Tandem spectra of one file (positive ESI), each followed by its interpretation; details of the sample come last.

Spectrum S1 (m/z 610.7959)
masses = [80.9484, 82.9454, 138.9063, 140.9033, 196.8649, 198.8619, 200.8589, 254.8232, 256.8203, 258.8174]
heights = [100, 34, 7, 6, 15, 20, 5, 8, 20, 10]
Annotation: Reads as inorganic or metal-containing ion. RT 14 s.

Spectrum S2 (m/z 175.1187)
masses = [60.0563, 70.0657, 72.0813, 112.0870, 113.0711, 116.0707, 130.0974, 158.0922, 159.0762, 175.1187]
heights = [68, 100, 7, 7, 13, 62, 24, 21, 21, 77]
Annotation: [M+H]+ of C6H14N4O2; best candidate, uncertain: Arginine, NC(N)=NCCCC(N)C(=O)O. Likely class: Carboxylic acids and derivatives. RT 15 s.
Fragment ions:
- 70.0657: C4H8N+ loss of C2H7N3O2
- 72.0813: C4H10N+ loss of C2H5N3O2
- 112.0870: C5H10N3+ loss of CH5NO2
- 113.0711: C5H9N2O+ loss of CH6N2O
- 116.0707: C5H10NO2+ loss of CH5N3
- 130.0974: C5H12N3O+ loss of CH3NO
- 158.0922: C6H12N3O2+ loss of NH3
- 175.1187: C6H15N4O2+ precursor
Possible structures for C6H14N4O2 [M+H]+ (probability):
- Arginine, NC(N)=NCCCC(N)C(=O)O 68%
- not listed 32%

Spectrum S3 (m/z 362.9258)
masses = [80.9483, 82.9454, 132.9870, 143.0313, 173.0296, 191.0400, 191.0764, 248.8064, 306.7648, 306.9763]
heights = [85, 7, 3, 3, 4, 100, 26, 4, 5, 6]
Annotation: Reads as inorganic or metal-containing ion. A better scan would help confirm this. RT 15 s.

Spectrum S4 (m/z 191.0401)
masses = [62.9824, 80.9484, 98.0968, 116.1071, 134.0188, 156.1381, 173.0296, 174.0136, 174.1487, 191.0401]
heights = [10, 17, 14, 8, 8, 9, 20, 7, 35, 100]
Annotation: Neutral losses: NH3 to 174.0136, H2O to 173.0296. RT 15 s.

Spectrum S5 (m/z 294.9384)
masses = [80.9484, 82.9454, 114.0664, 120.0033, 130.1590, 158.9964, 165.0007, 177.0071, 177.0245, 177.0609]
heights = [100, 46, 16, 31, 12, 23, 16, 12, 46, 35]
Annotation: Reads as inorganic or metal-containing ion. A better scan would help confirm this. RT 16 s.

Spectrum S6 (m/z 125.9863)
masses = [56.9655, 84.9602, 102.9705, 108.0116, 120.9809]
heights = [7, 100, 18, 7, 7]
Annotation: Probably not a sample metabolite as such: calcium adduct ion, CaC3H4NO2+. RT 17 s.

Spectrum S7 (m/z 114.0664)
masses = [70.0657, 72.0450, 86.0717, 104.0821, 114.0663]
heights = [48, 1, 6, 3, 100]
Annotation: Ion formula C4H8N3O+; adduct and structure open. RT 17 s.

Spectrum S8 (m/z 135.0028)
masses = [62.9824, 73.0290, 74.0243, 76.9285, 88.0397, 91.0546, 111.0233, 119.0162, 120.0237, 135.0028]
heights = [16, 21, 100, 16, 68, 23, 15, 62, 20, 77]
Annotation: Unassigned. RT 17 s.

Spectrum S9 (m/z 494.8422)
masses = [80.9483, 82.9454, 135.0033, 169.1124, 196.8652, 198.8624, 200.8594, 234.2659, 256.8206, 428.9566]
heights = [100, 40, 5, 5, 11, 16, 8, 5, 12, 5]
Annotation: Reads as inorganic or metal-containing ion. RT 17 s.

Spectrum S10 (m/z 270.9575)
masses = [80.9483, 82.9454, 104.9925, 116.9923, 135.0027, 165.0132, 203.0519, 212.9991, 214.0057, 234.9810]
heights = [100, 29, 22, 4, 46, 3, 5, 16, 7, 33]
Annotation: Reads as inorganic or metal-containing ion. A better scan would help confirm this. RT 18 s.

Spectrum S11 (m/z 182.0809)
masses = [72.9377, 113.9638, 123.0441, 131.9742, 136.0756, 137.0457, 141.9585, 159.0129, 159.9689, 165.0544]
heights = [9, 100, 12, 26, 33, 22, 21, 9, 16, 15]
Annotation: Ion formula C9H12NO3+; adduct and structure open. Much of the strong signal is not assigned to this ion. RT 18 s.

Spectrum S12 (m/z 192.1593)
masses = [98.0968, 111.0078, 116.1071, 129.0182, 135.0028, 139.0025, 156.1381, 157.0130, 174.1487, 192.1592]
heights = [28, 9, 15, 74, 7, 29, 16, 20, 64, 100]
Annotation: Ion formula C9H22NO3+; adduct and structure open. RT 19 s.

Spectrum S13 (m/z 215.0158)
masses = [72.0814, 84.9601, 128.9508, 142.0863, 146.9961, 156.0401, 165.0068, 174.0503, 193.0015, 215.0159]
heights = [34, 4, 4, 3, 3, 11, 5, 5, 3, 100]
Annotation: Best ion formula, uncertain: C6H8NaO7+. RT 19 s.

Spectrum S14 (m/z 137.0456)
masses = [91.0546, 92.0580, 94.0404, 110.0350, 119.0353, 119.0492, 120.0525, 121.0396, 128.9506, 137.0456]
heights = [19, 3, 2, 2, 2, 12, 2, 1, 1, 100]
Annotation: Ion formula C5H5N4O+; adduct and structure open. RT 20 s.

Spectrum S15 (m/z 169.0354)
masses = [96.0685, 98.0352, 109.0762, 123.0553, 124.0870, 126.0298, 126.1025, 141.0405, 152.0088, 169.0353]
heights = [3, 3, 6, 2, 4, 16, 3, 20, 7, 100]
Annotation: [M+H]+ of C5H4N4O3, probably Uric acid, O=c1[nH]c(=O)c2[nH]c(O)nc2[nH]1. Likely class: Imidazopyrimidines. RT 20 s.
Fragment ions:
- 98.0352: C3H4N3O+ loss of C2HNO2
- 126.0298: C4H4N3O2+ loss of HNCO
- 141.0405: C4H5N4O2+ loss of CO
- 169.0353: C5H5N4O3+ precursor
Possible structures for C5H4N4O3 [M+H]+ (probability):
- Uric acid, O=c1[nH]c(=O)c2[nH]c(O)nc2[nH]1 85%
- 2,4-dihydro-1H-pyrazolo[4,3-d]pyrimidine-3,5,7-trione, O=c1[nH]c(=O)c2[nH][nH]c(=O)c2[nH]1 4%
- not listed 11%

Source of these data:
Organism or sample type: Homo sapiens
MS platform: Q Exactive
Material: blood plasma
Title: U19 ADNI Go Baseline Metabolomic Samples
